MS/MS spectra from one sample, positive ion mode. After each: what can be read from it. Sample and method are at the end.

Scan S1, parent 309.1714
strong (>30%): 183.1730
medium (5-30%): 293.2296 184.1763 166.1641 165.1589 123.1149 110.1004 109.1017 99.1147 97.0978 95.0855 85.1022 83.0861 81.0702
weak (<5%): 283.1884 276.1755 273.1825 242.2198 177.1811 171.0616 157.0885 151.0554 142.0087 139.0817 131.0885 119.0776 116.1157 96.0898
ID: Fragments with one fitting formula: 109.1017 C8H13+, 95.0855 C7H11+, 83.0861 C6H11+, 81.0702 C6H9+. Formula candidates: C14H29O5S+ 0.09. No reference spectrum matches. Retention time: 307 s.

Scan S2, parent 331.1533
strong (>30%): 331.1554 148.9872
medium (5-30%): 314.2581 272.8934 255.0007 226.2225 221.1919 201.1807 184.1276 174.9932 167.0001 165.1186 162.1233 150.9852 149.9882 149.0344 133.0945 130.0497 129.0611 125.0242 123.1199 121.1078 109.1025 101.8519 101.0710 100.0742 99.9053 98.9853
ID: Ion formula probably C14H28NaO5S+. Retention time: 307 s.
Peak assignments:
148.9872 C2H6NaO4S+ (loss of C12H22O)
167.0001 C4H7O5S+ (loss of C10H21Na)
331.1554 C14H28NaO5S+ precursor
Ranked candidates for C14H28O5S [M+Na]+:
38% 2-dodecanoyloxyethanesulfonic acid, CCCCCCCCCCCC(=O)OCCS(=O)(=O)O
62% not listed

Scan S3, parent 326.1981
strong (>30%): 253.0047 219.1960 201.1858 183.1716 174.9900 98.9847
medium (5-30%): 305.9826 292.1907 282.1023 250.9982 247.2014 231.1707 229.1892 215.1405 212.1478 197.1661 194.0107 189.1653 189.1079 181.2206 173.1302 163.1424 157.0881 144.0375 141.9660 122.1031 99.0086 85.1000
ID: Fragments with one fitting formula: 85.1000 C6H13+. No formula scored well. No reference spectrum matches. Retention time: 307 s.

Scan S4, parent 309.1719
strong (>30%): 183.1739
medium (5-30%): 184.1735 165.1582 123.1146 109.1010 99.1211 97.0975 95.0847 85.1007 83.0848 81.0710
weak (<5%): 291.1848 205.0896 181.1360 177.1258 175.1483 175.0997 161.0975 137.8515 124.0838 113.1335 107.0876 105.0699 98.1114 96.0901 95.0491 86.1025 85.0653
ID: Fragments with one fitting formula: 109.1010 C8H13+, 95.0847 C7H11+, 85.1007 C6H13+, 83.0848 C6H11+. Formula candidates: C14H29O5S+ 0.19; C17H26ClN2O+ 0.08. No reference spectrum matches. Retention time: 308 s.

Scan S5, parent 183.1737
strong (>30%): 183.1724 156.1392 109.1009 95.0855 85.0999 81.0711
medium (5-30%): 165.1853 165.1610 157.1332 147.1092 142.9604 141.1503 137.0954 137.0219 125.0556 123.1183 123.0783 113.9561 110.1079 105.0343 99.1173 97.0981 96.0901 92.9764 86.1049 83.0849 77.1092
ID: The ion is C12H23O+. A better scan would help confirm this. Retention time: 309 s.

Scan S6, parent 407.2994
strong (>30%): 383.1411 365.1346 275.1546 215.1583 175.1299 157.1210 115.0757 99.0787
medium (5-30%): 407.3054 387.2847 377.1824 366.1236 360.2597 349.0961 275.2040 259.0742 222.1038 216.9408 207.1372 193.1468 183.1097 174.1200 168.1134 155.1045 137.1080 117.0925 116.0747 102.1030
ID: Ion formula probably C21H43O7+. Some main peaks are unassigned, so the spectrum may be mixed. Retention time: 310 s.

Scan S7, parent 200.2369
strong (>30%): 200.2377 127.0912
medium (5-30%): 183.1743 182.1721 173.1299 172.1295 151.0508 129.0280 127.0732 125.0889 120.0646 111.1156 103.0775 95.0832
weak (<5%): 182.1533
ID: Ion formula probably C13H30N+. Some main peaks are unassigned, so the spectrum may be mixed. Retention time: 311 s.

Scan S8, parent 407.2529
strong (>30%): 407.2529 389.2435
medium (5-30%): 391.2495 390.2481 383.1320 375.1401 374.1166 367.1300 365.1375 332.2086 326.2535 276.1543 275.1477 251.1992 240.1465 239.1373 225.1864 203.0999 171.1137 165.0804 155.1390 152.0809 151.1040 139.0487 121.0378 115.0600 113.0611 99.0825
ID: Neutral losses: H2O to 389.2435. Fragments with one fitting formula: 152.0809 C7H10N3O+. No formula scored well. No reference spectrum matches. Retention time: 315 s.

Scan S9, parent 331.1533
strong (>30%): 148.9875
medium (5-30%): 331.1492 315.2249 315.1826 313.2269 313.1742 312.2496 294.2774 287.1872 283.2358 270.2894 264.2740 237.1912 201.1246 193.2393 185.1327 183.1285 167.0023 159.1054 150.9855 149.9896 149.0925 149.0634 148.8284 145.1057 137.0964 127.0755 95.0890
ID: Ion formula probably C14H28NaO5S+. Retention time: 316 s.
Peak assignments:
127.0755 C7H11O2+
137.0964 C9H13O+ (loss of C5H15NaO4S)
148.9875 C2H6NaO4S+ (loss of C12H22O)
149.0634 C6H13O2S+ (loss of C8H15NaO3)
149.0925 C8H14NaO+ (loss of C6H14O4S)
Ranked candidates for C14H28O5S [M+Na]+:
45% 2-dodecanoyloxyethanesulfonic acid, CCCCCCCCCCCC(=O)OCCS(=O)(=O)O
55% not listed

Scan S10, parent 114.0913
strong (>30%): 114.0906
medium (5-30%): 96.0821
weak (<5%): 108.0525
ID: The ion is C6H12NO+. A better scan would help confirm this. Retention time: 317 s.

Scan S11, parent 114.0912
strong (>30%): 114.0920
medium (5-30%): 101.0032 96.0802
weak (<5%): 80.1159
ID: C6H12NO+; most likely C6H11NO as [M+H]+. No structure assigned. Retention time: 320 s.
Peak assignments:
96.0802 C6H10N+ (loss of H2O)
114.0920 C6H12NO+ precursor

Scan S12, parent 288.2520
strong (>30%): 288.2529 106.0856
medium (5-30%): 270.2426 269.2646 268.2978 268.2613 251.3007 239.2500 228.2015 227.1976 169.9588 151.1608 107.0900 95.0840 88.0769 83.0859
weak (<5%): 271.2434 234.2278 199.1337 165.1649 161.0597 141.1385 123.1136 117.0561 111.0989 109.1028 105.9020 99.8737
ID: [M+H]+ of C16H33NO3; a weak lead is Lauryl diethanolamide, CCCCCCCCCCCC(=O)N(CCO)CCO or something close to it. Retention time: 324 s.
Peak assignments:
83.0859 C6H11+
106.0856 C4H12NO2+ (loss of C12H22O)
270.2426 C16H32NO2+ (loss of H2O)
288.2529 C16H34NO3+ precursor
Ranked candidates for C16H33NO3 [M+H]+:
56% Lauryl diethanolamide, CCCCCCCCCCCC(=O)N(CCO)CCO
44% not listed

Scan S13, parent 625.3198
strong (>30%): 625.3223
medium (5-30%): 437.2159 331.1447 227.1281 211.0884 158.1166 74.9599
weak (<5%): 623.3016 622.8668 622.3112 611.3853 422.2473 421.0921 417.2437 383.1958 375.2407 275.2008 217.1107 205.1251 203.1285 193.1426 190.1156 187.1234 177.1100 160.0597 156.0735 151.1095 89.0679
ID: The ion is C30H50NaO12+. This ion alone may not settle the call. Retention time: 325 s.

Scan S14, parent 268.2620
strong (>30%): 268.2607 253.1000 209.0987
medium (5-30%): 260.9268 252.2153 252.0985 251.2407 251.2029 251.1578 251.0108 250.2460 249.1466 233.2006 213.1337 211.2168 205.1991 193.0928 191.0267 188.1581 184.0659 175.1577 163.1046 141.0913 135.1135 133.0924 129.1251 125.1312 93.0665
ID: Ion formula probably C17H34NO+. Some main peaks are unassigned, so the spectrum may be mixed. Retention time: 326 s.

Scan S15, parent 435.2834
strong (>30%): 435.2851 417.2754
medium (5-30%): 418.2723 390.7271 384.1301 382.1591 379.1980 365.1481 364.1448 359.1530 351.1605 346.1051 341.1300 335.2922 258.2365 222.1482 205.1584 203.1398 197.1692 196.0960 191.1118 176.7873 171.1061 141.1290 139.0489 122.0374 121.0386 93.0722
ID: Ion formula probably C24H39N2O5+. Retention time: 326 s.

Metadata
Species: Homo sapiens
Instrument: maXis
Material: skin swab, palm
Extract: ethanol-water (1:1)
Clinical group: healthy
Method: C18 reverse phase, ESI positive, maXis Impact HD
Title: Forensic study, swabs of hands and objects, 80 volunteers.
Keywords: Forensic, Objects, Human habitat, Hands, Skin, Swab
